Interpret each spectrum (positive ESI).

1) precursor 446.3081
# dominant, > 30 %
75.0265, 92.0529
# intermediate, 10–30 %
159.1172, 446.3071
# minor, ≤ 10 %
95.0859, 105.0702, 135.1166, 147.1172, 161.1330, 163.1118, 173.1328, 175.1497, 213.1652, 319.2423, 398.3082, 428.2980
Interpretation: Ion formula probably C27H44NO2S+. Confidence 0.72. Observed at 4.9 min.
Structure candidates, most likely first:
  CSCCNC(=O)CCC(C)C1CCC2C3C(O)C(O)C4CC(O)CCC4(C)C3CCC12C as [M+H-2H2O]+, p=0.17
  CSCCNC(=O)CCC(C)C1CCC2C3C(O)CC4CC(=O)CCC4(C)C3CCC12C as [M+H-H2O]+ (in silico), p=0.06
  none of these, p=0.77
Assigned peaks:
  446.3071: precursor
  428.2980: C27H42NOS+ loss of H2O
  319.2423: C24H31+ loss of C3H13NO2S
  161.1330: C12H17+
  159.1172: C12H15+
  135.1166: C10H15+
  105.0702: C8H9+
  95.0859: C7H11+
  92.0529: C3H10NS+
  75.0265: C3H7S+

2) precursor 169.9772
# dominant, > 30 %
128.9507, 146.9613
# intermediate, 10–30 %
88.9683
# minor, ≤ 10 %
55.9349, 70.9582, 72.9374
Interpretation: Likely inorganic or metal-containing ion. Confidence 0.80. Observed at 4.9 min.

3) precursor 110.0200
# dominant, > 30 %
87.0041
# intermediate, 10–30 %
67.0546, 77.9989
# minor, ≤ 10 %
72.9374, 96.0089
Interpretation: Probably not a sample metabolite as such: magnesium adduct ion, MgC2H4N3O+. A better scan would help confirm this. Confidence 0.90. Observed at 4.9 min.

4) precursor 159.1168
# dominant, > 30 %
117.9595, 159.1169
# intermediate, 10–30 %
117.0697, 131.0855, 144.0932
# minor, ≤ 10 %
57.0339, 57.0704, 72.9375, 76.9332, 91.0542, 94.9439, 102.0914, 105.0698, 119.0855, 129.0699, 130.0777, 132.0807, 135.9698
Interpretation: Composition C12H15+; not identified further. A better scan would help confirm this. Observed at 5.0 min.

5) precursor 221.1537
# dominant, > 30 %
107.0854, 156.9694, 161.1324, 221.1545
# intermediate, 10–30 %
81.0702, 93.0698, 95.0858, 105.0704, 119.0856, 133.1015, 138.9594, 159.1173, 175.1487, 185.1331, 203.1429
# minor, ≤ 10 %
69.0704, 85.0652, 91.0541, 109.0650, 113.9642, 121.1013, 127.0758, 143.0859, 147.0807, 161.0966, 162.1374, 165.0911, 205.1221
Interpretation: Ion C14H21O2+, likely [M+H]+ of C14H20O2; structure open. Confidence 0.89. Observed at 5.0 min.
Structure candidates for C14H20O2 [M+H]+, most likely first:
  C=C1CCCC2(C)CC3OC(=O)CC3CC12, p=0.10
  none of these, p=0.90
Assigned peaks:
  221.1545: precursor
  203.1429: C14H19O+ loss of H2O
  185.1331: C14H17+ loss of 2 H2O
  175.1487: C13H19+ loss of CH2O2
  165.0911: C10H13O2+ loss of C4H8
  161.1324: C12H17+ loss of C2H4O2
  159.1173: C12H15+ loss of C2H6O2
  147.0807: C10H11O+ loss of C4H10O
  143.0859: C11H11+ loss of C3H10O2
  133.1015: C10H13+ loss of C4H8O2
  119.0856: C9H11+ loss of C5H10O2
  109.0650: C7H9O+ loss of C7H12O
  107.0854: C8H11+ loss of C6H10O2
  105.0704: C8H9+ loss of C6H12O2
  95.0858: C7H11+ loss of C7H10O2
  93.0698: C7H9+ loss of C7H12O2
  91.0541: C7H7+ loss of C7H14O2
  81.0702: C6H9+ loss of C8H12O2
  69.0704: C5H9+ loss of C9H12O2

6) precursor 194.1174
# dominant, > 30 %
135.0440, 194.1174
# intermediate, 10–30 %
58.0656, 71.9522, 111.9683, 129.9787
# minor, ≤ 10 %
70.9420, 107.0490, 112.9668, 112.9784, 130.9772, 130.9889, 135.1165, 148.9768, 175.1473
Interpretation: Ion C11H16NO2+, likely [M]+ of C11H16NO2; structure open. Confidence 0.73. Observed at 5.0 min.
Structure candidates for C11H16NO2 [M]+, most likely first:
  (4-carboxyphenyl)methyl-trimethylazanium, C[N+](C)(C)Cc1ccc(C(=O)O)cc1, p=0.53
  none of these, p=0.47
Assigned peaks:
  194.1174: precursor
  135.0440: C8H7O2+ loss of C3H9N
  107.0490: C7H7O+ loss of C4H9NO
  58.0656: C3H8N+ loss of C8H8O2

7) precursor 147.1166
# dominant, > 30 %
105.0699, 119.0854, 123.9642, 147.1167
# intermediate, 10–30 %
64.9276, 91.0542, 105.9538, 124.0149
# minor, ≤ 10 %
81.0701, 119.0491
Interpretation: Ion formula probably C11H15+. Observed at 5.2 min.

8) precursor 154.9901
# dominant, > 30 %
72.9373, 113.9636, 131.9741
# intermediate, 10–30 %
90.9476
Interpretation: Likely inorganic or metal-containing ion. Confidence 0.80. Observed at 5.2 min.

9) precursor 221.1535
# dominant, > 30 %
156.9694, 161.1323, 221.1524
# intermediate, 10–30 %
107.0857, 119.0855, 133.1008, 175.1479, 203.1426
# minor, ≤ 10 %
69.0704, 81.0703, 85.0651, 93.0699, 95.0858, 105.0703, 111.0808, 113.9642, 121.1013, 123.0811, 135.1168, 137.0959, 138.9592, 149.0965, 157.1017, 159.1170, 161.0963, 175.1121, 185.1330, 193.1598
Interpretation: Ion C14H21O2+, likely [M+H]+ of C14H20O2; structure open. Confidence 0.88. Observed at 5.3 min.
Structure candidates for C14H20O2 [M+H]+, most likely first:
  C=C1CCCC2(C)CC3OC(=O)CC3CC12, p=0.10
  none of these, p=0.90
Assigned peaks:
  221.1524: precursor
  203.1426: C14H19O+ loss of H2O
  185.1330: C14H17+ loss of 2 H2O
  175.1479: C13H19+ loss of CH2O2
  175.1121: C12H15O+ loss of C2H6O
  161.1323: C12H17+ loss of C2H4O2
  161.0963: C11H13O+ loss of C3H8O
  159.1170: C12H15+ loss of C2H6O2
  157.1017: C12H13+ loss of C2H8O2
  149.0965: C10H13O+ loss of C4H8O
  137.0959: C9H13O+ loss of C5H8O
  135.1168: C10H15+ loss of C4H6O2
  133.1008: C10H13+ loss of C4H8O2
  123.0811: C8H11O+ loss of C6H10O
  121.1013: C9H13+ loss of C5H8O2
  119.0855: C9H11+ loss of C5H10O2
  111.0808: C7H11O+ loss of C7H10O
  107.0857: C8H11+ loss of C6H10O2
  105.0703: C8H9+ loss of C6H12O2
  95.0858: C7H11+ loss of C7H10O2
  93.0699: C7H9+ loss of C7H12O2
  85.0651: C5H9O+ loss of C9H12O
  81.0703: C6H9+ loss of C8H12O2
  69.0704: C5H9+ loss of C9H12O2

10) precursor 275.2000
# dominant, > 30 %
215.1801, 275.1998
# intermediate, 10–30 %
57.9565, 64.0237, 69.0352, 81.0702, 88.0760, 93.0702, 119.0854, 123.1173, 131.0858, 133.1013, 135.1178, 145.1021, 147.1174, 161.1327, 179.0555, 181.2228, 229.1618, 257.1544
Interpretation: Ion formula probably C18H27O2+. Confidence 0.86. Observed at 5.4 min.
Assigned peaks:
  275.1998: precursor
  215.1801: C16H23+ loss of C2H4O2
  161.1327: C12H17+ loss of C6H10O2
  147.1174: C11H15+ loss of C7H12O2
  133.1013: C10H13+ loss of C8H14O2
  131.0858: C10H11+ loss of C8H16O2
  123.1173: C9H15+ loss of C9H12O2
  119.0854: C9H11+ loss of C9H16O2
  93.0702: C7H9+ loss of C11H18O2
  81.0702: C6H9+ loss of C12H18O2

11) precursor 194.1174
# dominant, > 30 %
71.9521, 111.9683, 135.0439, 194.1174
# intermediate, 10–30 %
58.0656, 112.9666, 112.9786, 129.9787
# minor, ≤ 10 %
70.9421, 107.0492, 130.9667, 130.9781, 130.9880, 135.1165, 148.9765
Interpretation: Ion C11H16NO2+, likely [M]+ of C11H16NO2; structure open. Observed at 5.4 min.

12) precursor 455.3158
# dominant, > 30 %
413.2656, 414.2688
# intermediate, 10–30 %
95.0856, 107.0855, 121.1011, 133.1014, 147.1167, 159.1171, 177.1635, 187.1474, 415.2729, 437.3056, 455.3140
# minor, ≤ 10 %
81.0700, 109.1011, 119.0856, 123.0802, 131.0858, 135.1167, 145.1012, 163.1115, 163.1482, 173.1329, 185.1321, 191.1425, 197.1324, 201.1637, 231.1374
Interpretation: Composition C29H43O4+; not identified further. A better scan would help confirm this. Observed at 5.4 min.

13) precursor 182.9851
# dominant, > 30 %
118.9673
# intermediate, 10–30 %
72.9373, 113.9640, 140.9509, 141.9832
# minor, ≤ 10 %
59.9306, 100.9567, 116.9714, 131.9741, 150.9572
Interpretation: Likely inorganic or metal-containing ion. Confidence 0.80. Observed at 5.5 min.

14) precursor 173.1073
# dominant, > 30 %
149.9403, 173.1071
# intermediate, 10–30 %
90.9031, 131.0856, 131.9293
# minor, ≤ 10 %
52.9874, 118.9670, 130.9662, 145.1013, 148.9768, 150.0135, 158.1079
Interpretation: Likely inorganic or metal-containing ion. A better scan would help confirm this. Confidence 0.78. Observed at 5.5 min.

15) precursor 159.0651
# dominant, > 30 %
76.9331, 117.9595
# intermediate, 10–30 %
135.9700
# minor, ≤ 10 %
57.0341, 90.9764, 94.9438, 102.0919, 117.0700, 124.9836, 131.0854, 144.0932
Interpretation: Likely inorganic or metal-containing ion. Confidence 0.80. Observed at 5.5 min.

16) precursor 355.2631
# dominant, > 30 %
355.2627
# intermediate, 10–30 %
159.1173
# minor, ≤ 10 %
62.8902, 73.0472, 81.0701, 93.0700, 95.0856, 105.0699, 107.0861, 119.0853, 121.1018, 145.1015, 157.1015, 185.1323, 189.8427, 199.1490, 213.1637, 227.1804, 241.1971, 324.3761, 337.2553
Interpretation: Composition C24H35O2+; not identified further. Class: Steroids and steroid derivatives. A better scan would help confirm this. Confidence 0.98. Observed at 5.6 min.
Structure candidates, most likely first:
  12-Ketolithocholic acid, CC(CCC(=O)O)C1CCC2C3CCC4CC(O)CCC4(C)C3CC(=O)C12C as [M+H-2H2O]+, p=0.04
  CC(C=CC(=O)O)C1CCC2C3CCC4=CC=CCC4(C)C3CCC12C as [M+H]+, p=0.04
  3a,7k-chenodeoxy-cholic-acid, CC(CCC(=O)O)C1CCC2C3C(=O)CC4CC(O)CCC4(C)C3CCC12C as [M+H-2H2O]+, p=0.03
  none of these, p=0.89
Assigned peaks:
  355.2627: precursor
  213.1637: C16H21+ loss of C8H14O2
  199.1490: C15H19+ loss of C9H16O2
  185.1323: C14H17+ loss of C10H18O2
  159.1173: C12H15+ loss of C12H20O2
  157.1015: C12H13+ loss of C12H22O2
  145.1015: C11H13+
  121.1018: C9H13+
  119.0853: C9H11+
  107.0861: C8H11+
  105.0699: C8H9+
  95.0856: C7H11+
  93.0700: C7H9+
  81.0701: C6H9+

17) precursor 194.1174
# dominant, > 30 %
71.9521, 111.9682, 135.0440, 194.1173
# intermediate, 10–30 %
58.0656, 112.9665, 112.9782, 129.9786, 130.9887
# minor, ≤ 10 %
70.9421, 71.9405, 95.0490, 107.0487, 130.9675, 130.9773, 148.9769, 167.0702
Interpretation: Ion C11H16NO2+, likely [M]+ of C11H16NO2; structure open. Observed at 5.6 min.

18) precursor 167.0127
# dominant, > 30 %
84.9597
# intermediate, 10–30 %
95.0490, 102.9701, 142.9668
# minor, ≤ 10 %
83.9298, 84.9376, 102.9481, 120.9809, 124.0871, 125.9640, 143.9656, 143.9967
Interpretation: Likely inorganic or metal-containing ion. Confidence 0.80. Observed at 5.6 min.

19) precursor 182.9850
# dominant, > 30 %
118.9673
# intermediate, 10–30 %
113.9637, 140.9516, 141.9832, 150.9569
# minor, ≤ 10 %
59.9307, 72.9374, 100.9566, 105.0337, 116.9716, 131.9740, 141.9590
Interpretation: Likely inorganic or metal-containing ion. Confidence 0.80. Observed at 5.7 min.

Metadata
Source: Rattus norvegicus
MS platform: Q Exactive
Sample: setting: site MI; method: C18 reverse phase, positive mode, Q Exactive; material: cecum; extract: 50% MeOH
Data set: CMI - SEED - Cecum Metabolomics
